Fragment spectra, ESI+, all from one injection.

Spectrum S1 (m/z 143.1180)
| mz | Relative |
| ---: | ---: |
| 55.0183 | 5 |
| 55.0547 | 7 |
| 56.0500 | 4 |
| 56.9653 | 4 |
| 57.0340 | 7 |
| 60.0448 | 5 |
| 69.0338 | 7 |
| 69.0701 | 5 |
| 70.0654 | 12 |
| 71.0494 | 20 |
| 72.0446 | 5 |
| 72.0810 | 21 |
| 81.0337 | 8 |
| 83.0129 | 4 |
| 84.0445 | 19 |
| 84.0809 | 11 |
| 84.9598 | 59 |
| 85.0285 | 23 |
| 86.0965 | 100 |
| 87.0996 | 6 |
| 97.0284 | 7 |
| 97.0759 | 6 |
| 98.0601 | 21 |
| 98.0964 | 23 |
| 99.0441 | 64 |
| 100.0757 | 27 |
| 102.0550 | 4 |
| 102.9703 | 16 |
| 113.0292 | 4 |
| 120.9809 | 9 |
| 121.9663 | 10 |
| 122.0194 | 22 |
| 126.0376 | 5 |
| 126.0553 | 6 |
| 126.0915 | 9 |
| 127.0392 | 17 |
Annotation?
Losses from the precursor: CH3NO to 98.0964, C2H7N to 98.0601, C3H9N to 84.0445. Fragment formulas: 100.0757 C5H10NO+, 86.0965 C5H12N+. Best ion formula, uncertain: C7H15N2O+. Estimated probability 0.81. It comes off at 0.8 min.

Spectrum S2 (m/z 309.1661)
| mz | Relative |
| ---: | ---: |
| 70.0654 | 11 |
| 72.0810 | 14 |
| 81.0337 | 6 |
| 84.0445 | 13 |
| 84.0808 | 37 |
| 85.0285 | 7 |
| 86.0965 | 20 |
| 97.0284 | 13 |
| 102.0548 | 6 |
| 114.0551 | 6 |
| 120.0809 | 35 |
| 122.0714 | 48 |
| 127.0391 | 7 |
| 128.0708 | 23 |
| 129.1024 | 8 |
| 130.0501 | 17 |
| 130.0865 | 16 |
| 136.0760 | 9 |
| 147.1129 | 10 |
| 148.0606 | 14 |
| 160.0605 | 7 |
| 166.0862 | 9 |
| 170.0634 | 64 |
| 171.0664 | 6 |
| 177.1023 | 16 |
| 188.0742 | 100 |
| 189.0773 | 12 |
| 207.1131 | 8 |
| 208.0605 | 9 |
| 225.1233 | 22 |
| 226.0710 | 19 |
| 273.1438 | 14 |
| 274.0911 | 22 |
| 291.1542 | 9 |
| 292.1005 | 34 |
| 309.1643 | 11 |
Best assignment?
Best ion formula, uncertain: C12H25N2O7+. This scan alone may not settle the call. It comes off at 0.8 min.

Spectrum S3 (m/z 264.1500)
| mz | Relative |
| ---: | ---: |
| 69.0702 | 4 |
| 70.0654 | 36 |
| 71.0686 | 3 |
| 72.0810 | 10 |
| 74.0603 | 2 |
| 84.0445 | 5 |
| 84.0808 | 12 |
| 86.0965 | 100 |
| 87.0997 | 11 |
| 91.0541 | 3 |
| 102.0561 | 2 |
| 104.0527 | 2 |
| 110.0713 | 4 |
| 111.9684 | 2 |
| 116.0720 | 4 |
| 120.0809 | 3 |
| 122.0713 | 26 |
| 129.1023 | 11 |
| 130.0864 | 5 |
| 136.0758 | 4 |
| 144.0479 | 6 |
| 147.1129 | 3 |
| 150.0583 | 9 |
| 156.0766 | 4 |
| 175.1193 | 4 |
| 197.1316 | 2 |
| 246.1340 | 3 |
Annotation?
Small ions: 86.0965 C5H12N+, 84.0808 C5H10N+, 70.0654 C4H8N+. Commonly read as 86.0965 (leucine or isoleucine immonium), 70.0654 (proline immonium), though other structures fit. Formula candidates: C17H18N3+ 0.14. It comes off at 1.2 min.

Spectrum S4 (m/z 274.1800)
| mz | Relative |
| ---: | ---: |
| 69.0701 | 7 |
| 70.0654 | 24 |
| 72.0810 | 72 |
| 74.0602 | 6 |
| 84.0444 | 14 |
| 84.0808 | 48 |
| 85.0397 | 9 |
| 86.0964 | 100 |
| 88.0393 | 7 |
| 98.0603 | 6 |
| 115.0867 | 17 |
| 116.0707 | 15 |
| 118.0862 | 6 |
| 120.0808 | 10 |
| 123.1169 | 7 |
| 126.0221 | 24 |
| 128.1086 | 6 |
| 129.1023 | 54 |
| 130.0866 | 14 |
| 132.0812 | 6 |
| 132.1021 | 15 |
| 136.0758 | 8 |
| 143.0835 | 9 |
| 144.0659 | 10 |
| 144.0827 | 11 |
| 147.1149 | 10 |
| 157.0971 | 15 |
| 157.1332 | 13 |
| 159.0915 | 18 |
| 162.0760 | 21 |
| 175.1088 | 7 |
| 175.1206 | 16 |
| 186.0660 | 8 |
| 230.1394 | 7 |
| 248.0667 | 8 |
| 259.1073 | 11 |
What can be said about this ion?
Best ion formula, uncertain: C17H24NO2+. This spectrum alone may not be enough to confirm it. Estimated probability 0.61. It comes off at 1.3 min.

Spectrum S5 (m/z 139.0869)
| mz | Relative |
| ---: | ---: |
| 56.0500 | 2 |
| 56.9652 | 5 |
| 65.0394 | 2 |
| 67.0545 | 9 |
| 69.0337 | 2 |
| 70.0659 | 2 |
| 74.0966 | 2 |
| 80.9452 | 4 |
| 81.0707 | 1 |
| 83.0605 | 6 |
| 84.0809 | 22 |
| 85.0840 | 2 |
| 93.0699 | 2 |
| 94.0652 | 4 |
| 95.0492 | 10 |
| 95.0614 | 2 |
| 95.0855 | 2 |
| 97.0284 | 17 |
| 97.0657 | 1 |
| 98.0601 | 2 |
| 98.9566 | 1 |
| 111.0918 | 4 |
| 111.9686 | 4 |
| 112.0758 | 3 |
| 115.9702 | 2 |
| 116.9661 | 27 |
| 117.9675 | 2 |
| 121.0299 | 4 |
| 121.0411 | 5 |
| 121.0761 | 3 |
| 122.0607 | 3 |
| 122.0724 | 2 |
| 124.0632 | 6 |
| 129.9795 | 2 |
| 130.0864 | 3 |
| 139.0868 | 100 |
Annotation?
Losses from the precursor: H2O to 121.0761, HCN to 112.0758, CO to 111.0918, CH3NO to 94.0652. C7H11N2O+; most likely C7H10N2O as [M+H]+. No structure assigned. It comes off at 1.4 min.

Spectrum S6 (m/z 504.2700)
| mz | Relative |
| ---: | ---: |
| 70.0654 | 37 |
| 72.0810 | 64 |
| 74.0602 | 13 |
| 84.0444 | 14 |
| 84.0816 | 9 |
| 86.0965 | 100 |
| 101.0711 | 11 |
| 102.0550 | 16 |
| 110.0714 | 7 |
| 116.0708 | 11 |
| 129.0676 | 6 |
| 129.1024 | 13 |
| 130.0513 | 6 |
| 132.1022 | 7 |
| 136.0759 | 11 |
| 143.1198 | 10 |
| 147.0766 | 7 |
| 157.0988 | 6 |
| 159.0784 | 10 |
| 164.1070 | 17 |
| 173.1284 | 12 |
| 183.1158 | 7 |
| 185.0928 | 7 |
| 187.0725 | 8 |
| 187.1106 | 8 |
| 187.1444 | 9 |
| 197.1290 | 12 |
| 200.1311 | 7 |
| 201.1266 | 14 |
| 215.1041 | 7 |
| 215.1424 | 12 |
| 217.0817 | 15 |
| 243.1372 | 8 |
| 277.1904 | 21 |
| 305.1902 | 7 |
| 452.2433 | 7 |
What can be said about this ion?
Small ions: 86.0965 C5H12N+, 72.0810 C4H10N+, 70.0654 C4H8N+. Commonly read as 86.0965 (leucine or isoleucine immonium), 70.0654 (proline immonium), though other structures fit. It comes off at 1.5 min.

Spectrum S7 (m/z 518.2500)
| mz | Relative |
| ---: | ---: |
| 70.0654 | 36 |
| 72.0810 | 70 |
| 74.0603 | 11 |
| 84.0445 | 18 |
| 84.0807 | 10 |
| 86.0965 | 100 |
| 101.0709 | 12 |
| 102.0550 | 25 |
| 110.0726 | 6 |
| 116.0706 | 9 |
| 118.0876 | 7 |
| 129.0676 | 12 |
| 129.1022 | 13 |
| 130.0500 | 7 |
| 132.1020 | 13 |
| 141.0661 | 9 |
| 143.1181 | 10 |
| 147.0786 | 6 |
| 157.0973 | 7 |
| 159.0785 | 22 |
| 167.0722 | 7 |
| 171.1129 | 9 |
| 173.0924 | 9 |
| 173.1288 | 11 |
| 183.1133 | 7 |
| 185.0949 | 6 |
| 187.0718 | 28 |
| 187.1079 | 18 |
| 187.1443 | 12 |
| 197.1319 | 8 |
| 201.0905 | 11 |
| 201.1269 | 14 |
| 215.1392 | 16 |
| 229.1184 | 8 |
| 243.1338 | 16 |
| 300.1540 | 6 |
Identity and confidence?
Small ions: 86.0965 C5H12N+, 72.0810 C4H10N+, 70.0654 C4H8N+. Commonly read as 86.0965 (leucine or isoleucine immonium), 70.0654 (proline immonium), though other structures fit. It comes off at 1.5 min.

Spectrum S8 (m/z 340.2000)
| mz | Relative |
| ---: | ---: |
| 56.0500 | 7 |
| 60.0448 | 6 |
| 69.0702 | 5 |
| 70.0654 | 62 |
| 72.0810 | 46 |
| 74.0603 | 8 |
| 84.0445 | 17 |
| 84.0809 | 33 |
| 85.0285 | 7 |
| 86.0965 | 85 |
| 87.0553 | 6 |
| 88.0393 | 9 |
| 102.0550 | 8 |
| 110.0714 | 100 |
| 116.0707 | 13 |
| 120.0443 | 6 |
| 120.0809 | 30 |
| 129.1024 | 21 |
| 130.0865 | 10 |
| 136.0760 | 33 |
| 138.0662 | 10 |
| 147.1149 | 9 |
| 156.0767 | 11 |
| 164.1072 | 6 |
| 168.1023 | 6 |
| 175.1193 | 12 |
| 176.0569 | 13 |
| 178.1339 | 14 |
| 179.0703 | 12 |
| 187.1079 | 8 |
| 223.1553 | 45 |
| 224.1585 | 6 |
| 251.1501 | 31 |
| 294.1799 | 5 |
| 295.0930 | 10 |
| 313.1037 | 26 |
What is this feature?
Small ions: 86.0965 C5H12N+, 72.0810 C4H10N+, 70.0654 C4H8N+. Commonly read as 86.0965 (leucine or isoleucine immonium), 70.0654 (proline immonium), though other structures fit. It comes off at 1.8 min.

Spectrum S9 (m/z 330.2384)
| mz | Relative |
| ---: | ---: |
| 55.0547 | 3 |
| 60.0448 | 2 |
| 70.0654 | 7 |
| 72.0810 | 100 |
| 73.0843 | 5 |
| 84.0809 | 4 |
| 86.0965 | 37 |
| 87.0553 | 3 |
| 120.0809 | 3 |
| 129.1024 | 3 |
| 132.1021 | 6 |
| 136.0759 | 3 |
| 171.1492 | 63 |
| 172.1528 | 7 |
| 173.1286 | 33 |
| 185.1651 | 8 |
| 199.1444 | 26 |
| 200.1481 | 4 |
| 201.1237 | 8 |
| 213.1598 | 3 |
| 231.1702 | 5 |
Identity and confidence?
Fragment formulas: 173.1286 C8H17N2O2+, 171.1492 C9H19N2O+, 86.0965 C5H12N+, 72.0810 C4H10N+. C16H32N3O4+; most likely C16H31N3O4 as [M+H]+. No structure assigned. Estimated probability 0.96. It comes off at 2.3 min.
Structure candidates for C16H31N3O4 [M+H]+, most likely first: Val-Val-Leu, CC(C)CC(NC(=O)C(NC(=O)C(N)C(C)C)C(C)C)C(=O)O: 29%; Val-Val-Ile, CCC(C)C(NC(=O)C(NC(=O)C(N)C(C)C)C(C)C)C(=O)O: 18%; other: 53%

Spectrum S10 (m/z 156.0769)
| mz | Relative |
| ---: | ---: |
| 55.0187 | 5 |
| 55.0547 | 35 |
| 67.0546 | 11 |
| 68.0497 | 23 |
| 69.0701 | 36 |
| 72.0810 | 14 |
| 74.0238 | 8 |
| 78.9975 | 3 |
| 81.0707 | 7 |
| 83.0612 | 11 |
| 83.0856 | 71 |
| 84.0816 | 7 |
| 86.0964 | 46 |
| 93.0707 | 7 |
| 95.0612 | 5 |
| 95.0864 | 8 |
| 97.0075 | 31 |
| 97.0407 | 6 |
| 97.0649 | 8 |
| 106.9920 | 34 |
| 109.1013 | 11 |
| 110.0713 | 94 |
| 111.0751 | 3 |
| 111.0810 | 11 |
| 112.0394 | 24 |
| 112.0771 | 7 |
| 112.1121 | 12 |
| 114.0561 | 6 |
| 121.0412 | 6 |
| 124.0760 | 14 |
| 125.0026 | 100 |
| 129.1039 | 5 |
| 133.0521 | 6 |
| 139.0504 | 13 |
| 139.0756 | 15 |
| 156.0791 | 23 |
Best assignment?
Losses from the precursor: NH3 to 139.0504, CH2O2 to 110.0713. Main product ions: 110.0713 C5H8N3+, 69.0701 C5H9+, 55.0547 C4H7+. The ion is C6H10N3O2+. Much of the strong signal is not assigned to this ion. It comes off at 2.4 min.

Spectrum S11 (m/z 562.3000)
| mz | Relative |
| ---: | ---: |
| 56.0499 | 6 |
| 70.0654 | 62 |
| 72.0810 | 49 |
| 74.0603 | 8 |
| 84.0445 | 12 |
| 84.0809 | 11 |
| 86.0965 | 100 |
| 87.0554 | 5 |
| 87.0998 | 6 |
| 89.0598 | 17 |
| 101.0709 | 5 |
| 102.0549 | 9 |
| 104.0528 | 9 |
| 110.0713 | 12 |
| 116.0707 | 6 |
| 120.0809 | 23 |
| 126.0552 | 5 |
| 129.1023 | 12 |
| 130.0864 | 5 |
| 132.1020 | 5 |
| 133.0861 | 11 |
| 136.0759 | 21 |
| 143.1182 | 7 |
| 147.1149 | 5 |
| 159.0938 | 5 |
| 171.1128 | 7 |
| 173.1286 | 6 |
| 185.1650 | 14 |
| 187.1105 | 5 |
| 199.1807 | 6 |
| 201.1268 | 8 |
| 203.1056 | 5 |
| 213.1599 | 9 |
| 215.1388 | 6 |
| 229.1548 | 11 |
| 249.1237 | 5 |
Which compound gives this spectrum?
Small ions: 86.0965 C5H12N+, 72.0810 C4H10N+, 70.0654 C4H8N+. Commonly read as 86.0965 (leucine or isoleucine immonium), 70.0654 (proline immonium), though other structures fit. It comes off at 2.5 min.

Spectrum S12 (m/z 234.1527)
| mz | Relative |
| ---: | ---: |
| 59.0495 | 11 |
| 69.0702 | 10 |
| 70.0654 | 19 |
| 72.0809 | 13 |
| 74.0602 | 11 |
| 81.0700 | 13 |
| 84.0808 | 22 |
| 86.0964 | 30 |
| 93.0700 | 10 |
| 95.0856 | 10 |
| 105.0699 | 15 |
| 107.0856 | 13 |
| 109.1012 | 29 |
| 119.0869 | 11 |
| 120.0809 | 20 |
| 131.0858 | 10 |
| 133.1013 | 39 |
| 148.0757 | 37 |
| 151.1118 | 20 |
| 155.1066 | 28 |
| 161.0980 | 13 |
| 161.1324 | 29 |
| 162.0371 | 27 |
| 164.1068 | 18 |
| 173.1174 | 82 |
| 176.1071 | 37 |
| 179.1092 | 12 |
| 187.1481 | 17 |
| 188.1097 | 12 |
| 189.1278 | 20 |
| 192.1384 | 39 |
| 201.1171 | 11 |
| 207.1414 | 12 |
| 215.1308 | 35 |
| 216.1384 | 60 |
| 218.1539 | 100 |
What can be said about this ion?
Losses from the precursor: HCN to 207.1414. Small ions: 86.0964 C5H12N+, 84.0808 C5H10N+, 70.0654 C4H8N+. Commonly read as 86.0964 (leucine or isoleucine immonium), 84.0808 (lysine or pipecolate immonium), 70.0654 (proline immonium), though other structures fit. It comes off at 2.5 min.

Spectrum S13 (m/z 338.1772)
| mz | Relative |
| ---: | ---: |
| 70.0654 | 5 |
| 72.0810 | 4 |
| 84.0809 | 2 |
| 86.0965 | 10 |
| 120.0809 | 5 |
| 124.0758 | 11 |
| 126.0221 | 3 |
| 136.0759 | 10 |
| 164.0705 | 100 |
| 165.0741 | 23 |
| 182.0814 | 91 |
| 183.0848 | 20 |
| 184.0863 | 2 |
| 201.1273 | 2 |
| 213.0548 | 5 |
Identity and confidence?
Small ions: 86.0965 C5H12N+, 70.0654 C4H8N+. Formula candidates: C18H28NO3S+ 0.37. It comes off at 2.7 min.

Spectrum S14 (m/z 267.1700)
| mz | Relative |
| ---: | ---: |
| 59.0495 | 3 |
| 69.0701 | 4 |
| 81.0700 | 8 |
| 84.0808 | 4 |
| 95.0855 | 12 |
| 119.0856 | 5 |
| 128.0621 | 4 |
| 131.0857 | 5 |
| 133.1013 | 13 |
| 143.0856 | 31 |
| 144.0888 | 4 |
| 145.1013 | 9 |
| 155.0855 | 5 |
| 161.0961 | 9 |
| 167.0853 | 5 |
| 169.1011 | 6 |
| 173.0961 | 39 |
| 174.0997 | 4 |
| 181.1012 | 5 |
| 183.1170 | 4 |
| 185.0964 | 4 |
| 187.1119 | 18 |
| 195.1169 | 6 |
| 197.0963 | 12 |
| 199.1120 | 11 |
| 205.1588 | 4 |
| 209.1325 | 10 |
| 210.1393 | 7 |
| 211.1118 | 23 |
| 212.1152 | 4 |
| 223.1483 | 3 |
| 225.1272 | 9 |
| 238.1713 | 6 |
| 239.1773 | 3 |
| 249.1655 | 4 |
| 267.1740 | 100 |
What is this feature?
Small ions: 145.1013 C11H13+, 133.1013 C10H13+, 95.0855 C7H11+. It comes off at 2.8 min.

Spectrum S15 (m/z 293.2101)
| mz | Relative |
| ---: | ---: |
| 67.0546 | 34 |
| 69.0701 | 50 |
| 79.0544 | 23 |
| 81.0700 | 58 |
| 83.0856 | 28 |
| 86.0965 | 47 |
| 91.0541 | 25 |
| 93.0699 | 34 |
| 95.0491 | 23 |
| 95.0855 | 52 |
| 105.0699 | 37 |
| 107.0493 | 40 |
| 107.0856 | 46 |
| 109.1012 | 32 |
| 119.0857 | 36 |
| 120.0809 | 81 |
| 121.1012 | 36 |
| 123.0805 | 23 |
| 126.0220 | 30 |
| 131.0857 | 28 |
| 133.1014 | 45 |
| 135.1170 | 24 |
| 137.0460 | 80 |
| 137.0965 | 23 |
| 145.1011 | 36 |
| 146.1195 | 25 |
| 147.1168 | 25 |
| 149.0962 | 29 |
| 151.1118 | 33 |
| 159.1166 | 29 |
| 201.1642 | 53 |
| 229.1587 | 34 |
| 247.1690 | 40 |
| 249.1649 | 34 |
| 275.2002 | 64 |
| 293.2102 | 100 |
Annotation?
Losses from the precursor: H2O to 275.2002, C2H6O to 247.1690. Small ions: 95.0855 C7H11+, 81.0700 C6H9+, 69.0701 C5H9+. It comes off at 3.0 min.

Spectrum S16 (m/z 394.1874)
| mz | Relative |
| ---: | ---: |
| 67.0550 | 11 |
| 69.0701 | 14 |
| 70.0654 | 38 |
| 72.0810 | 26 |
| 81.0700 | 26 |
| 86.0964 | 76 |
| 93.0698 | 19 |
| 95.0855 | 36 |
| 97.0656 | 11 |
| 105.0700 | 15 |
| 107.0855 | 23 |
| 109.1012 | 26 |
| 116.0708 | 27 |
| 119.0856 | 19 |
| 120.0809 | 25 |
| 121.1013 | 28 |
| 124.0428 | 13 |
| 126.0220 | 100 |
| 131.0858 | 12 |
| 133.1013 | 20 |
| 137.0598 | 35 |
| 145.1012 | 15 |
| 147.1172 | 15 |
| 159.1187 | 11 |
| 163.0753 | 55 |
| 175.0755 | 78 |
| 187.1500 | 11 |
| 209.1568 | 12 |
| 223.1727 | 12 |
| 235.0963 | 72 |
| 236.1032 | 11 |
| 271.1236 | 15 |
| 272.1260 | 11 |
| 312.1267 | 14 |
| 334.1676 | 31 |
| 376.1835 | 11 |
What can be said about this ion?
Losses from the precursor: C2H4O2 to 334.1676. Best ion formula, uncertain: C20H28NO7+. This scan alone may not settle the call. Estimated probability 0.86. It comes off at 3.0 min.

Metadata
Species: Mus musculus
Instrument: Q Exactive
Preparation in this study: Fecal samples extracted and analysed by reversed-phase LC-MS/MS on a Q Exactive in positive mode; features detected and networked with GNPS, m/z 75-1000.
Treatment: air (control)
Method: RPLC positive mode Q Exactive
Health: healthy
Medium: high-fat diet
Material: feces
Time: age 14 weeks
Genotype: Ldlr knockout
Title: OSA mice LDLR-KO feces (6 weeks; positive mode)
Tags: sleep apnea, atherosclerosis, gut microbiome, gut metabolome, metabolic diseases
